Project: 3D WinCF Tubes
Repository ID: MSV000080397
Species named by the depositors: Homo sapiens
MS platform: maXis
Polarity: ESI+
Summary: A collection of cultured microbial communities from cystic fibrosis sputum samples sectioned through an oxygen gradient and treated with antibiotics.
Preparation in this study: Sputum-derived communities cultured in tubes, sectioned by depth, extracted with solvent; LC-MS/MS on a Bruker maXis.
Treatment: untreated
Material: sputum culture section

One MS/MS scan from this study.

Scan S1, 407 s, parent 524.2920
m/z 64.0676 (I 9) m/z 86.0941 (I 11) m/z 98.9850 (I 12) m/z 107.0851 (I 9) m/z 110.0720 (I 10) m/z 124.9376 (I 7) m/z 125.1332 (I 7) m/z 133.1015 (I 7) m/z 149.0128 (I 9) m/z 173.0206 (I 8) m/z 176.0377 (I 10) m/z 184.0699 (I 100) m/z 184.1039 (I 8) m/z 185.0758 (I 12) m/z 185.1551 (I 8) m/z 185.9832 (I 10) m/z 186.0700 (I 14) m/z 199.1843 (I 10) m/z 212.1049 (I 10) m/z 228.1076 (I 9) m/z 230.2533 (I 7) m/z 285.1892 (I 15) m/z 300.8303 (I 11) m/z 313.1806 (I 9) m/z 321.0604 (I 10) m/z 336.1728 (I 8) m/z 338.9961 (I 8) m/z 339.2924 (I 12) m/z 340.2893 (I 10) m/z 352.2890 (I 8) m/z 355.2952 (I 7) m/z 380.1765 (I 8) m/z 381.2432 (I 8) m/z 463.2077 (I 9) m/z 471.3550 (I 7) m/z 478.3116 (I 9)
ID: Low-mass fragments fit 133.1015 C10H13+, 125.1332 C9H17+, 107.0851 C8H11+.
